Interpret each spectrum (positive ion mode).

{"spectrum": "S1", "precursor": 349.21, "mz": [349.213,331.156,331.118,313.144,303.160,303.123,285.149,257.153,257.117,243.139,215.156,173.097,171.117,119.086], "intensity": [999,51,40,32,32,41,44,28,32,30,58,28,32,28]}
Probably not a sample metabolite as such: calcium adduct ion, CaC13H33N4O4+. (p = 0.56). It comes off at 294 s.

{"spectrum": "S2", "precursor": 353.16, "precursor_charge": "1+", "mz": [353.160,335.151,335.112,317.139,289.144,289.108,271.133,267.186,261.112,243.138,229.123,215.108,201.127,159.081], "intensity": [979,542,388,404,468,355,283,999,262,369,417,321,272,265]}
Unknown. It comes off at 288 s.

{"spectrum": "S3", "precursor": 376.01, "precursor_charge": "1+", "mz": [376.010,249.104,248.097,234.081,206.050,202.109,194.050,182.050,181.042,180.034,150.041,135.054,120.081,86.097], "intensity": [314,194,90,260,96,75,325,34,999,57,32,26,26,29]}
Not annotated. It comes off at 282 s.

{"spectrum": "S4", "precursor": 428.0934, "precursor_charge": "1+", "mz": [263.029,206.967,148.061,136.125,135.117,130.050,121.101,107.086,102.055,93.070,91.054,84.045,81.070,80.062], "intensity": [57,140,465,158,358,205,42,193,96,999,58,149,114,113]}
Fragments with one fitting formula: 135.117 C10H15+, 130.050 C5H8NO3+, 107.086 C8H11+, 102.055 C4H8NO2+, 93.070 C7H9+, 91.054 C7H7+, 84.045 C4H6NO+, 81.070 C6H9+. It comes off at 287 s.

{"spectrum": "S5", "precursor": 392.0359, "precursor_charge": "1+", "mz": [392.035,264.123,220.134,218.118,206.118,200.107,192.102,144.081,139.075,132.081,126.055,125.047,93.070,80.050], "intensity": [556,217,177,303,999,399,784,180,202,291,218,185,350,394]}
Fragments with one fitting formula: 144.081 C10H10N+, 132.081 C9H10N+, 126.055 C6H8NO2+, 93.070 C7H9+, 80.050 C5H6N+. It comes off at 284 s.

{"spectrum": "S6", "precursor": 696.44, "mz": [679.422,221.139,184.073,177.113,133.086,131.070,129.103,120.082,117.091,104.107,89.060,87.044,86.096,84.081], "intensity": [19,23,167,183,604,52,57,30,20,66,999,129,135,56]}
Fragments with one fitting formula: 133.086 C6H13O3+, 129.103 C6H13N2O+, 104.107 C5H14NO+, 89.060 C4H9O2+, 87.044 C4H7O2+, 86.096 C5H12N+, 84.081 C5H10N+. It comes off at 292 s.

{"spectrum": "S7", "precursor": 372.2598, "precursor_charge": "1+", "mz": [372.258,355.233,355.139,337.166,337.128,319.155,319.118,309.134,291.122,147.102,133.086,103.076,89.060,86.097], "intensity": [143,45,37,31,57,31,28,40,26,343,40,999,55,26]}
Fragments with one fitting formula: 147.102 C7H15O3+, 103.076 C5H11O2+, 89.060 C4H9O2+. It comes off at 283 s.

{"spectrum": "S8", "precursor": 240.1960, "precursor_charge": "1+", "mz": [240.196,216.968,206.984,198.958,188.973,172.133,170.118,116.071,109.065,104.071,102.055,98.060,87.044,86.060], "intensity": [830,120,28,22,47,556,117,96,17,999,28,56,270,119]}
Fragments with one fitting formula: 170.118 C9H16NO2+, 116.071 C5H10NO2+, 104.071 C4H10NO2+, 87.044 C4H7O2+, 86.060 C4H8NO+. It comes off at 294 s.

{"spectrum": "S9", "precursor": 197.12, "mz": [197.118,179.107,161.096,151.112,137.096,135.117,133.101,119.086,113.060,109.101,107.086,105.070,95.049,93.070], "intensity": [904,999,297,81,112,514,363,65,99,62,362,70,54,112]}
No confident match or formula. It comes off at 292 s.

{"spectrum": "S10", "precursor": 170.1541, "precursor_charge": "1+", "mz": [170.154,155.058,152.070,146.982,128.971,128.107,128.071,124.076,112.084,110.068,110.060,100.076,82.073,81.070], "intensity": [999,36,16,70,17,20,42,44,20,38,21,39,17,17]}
Fragments with one fitting formula: 100.076 C5H10NO+, 81.070 C6H9+. It comes off at 287 s.

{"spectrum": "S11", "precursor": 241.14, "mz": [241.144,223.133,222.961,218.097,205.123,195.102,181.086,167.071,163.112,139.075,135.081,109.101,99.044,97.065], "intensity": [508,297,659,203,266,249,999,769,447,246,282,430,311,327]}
Unknown. It comes off at 290 s.

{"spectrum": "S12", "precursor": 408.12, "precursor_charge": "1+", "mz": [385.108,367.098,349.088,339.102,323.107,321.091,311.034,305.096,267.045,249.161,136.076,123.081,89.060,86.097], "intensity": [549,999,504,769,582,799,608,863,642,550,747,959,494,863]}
Fragments with one fitting formula: 136.076 C8H10NO+, 123.081 C8H11O+, 89.060 C4H9O2+, 86.097 C5H12N+. It comes off at 290 s.

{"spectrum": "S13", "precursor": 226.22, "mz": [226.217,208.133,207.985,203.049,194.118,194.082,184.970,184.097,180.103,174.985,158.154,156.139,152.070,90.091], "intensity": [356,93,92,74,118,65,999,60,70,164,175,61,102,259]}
Unassigned. It comes off at 289 s.

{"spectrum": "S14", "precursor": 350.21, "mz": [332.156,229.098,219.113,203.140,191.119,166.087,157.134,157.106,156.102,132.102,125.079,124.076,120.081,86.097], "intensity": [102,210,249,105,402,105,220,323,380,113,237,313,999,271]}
Fragments with one fitting formula: 157.134 C8H17N2O+, 156.102 C8H14NO2+, 124.076 C7H10NO+, 120.081 C8H10N+, 86.097 C5H12N+. It comes off at 289 s.

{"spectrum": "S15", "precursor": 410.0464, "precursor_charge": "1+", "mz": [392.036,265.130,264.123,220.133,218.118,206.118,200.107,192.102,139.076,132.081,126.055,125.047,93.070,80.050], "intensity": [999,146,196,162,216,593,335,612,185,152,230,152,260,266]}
Fragments with one fitting formula: 132.081 C9H10N+, 93.070 C7H9+, 80.050 C5H6N+. It comes off at 284 s.

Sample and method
Species named by the depositors: Pseudonitzschia
Acquired on: Q-Exactive
Material: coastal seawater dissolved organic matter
Extract: unfiltered
Setting: coastal seawater site
Dataset: Pseudonitzschia Metabolomes
Tags: Pseudonitzschia, DOM, Non-targted metabolomics
Accession: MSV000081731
